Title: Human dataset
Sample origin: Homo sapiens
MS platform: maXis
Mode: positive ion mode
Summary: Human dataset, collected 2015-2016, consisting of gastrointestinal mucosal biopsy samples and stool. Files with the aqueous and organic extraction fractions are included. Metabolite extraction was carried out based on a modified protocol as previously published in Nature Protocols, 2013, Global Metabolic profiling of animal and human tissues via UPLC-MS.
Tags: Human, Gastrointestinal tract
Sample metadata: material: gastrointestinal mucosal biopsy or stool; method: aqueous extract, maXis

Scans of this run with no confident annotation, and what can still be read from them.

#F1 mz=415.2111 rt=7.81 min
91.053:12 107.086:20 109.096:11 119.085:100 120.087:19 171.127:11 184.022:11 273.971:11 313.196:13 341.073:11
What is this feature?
Ion formula probably C24H31O6+. Confidence 0.53.
Annotated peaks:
  91.053 C7H7+
  107.086 C8H11+
  119.085 C9H11+

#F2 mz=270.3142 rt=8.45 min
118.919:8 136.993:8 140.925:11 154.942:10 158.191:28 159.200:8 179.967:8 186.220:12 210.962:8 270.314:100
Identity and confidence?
Ion formula probably C18H40N+. Possibly formed in the source.

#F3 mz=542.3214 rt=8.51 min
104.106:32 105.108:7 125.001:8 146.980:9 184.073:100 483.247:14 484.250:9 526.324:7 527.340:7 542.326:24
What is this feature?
Probably LPC 20:5, C28H48NO7P, as [M+H]+. Confidence 0.74.
Annotated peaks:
  104.106 C5H14NO+
  184.073 C5H15NO4P+
  483.247 C25H40O7P+ (C3H9N lost)
  542.326 C28H49NO7P+ (precursor)

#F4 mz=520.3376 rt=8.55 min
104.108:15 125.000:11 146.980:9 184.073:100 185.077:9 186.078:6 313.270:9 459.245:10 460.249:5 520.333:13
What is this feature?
Likely formula C26H50NO7P ([M+H]+, ion C26H51NO7P+). Likely class: Glycerophospholipids. Confidence 0.93.
Annotated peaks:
  104.108 C5H14NO+
  125.000 C2H6O4P+
  184.073 C5H15NO4P+
  520.333 C26H51NO7P+ (precursor)

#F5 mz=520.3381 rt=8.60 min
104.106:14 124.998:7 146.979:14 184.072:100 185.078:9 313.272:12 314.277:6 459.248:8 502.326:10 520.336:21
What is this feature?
Likely formula C26H50NO7P ([M+H]+, ion C26H51NO7P+). Likely class: Glycerophospholipids. Confidence 0.92.
Annotated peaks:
  104.106 C5H14NO+
  184.072 C5H15NO4P+
  313.272 C19H37O3+
  502.326 C26H49NO6P+ (H2O lost)
  520.336 C26H51NO7P+ (precursor)

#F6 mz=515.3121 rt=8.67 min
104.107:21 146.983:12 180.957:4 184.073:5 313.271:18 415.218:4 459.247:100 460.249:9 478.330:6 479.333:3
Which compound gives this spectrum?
Mass differences fit C4H8 to 459.247. By mass alone: 104.107 C5H14NO+. Possible markers: 104.107 (choline).

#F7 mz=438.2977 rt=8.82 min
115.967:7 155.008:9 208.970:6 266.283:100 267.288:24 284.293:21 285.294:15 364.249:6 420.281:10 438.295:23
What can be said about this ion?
A weak lead: LPE O-16:1, C21H44NO6P, [M+H]+. Confidence 0.64.
Annotated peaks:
  266.283 C18H36N+
  284.293 C18H38NO+
  438.295 C21H45NO6P+ (precursor)

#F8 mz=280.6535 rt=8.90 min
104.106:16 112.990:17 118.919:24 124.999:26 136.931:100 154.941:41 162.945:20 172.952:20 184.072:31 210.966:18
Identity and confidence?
Reads as inorganic or metal-containing ion. Confidence 0.80.

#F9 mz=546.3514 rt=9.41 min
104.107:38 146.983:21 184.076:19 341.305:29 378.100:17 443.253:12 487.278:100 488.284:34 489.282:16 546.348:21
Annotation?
Probably LPC 18:0, C26H54NO7P, as [M+Na]+. Confidence 0.88.
Annotated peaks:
  104.107 C5H14NO+
  146.983 C4H4O4P+
  184.076 C12H10NO+
  341.305 C21H41O3+
  443.253 C21H41NaO6P+
  487.278 C23H45NaO7P+ (C3H9N lost)
  546.348 C26H54NNaO7P+ (precursor)

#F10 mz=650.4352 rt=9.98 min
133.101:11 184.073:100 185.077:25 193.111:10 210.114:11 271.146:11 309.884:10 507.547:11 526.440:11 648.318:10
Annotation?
A weak lead: PC 25:1;O, C33H64NO9P, [M+H]+. Confidence 0.56.
Annotated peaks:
  133.101 C10H13+
  184.073 C5H15NO4P+
  210.114 C11H16NO3+
  526.440 C31H61NO3P+

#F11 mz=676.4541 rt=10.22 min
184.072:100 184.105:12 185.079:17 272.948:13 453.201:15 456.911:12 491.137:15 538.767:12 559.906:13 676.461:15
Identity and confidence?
Probably PS 29:0, C35H68NO10P, as [M+H-H2O]+. Some main peaks are unassigned, so the spectrum may be mixed.

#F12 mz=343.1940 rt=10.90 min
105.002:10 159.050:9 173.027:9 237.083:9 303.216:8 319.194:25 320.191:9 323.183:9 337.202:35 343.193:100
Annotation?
Unassigned.

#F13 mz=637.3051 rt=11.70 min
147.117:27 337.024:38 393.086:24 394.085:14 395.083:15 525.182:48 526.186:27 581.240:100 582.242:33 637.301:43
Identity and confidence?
Mass differences fit C4H8 to 581.240. By mass alone: 147.117 C11H15+. Candidate ion formulas, none certain: C29H49O15+ (score 0.24, explains 59%). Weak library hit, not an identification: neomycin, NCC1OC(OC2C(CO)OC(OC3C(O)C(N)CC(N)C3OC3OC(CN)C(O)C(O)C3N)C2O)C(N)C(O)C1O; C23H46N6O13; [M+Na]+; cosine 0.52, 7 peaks.

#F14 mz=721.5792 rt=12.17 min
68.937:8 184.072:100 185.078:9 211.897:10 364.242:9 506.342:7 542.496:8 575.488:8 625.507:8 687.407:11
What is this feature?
A weak lead: PC O-31:1, C39H78NO7P, [M+NH4]+. This scan alone may not settle the call. Confidence 0.66.
Annotated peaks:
  184.072 C5H15NO4P+
  625.507 C36H70N2O4P+ (C3H12O3 lost)

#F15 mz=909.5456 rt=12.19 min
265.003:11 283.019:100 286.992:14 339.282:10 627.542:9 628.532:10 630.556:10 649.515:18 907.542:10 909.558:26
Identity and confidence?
Probably PI 38:4, C47H83O13P, as [M+Na]+. Confidence 0.74.
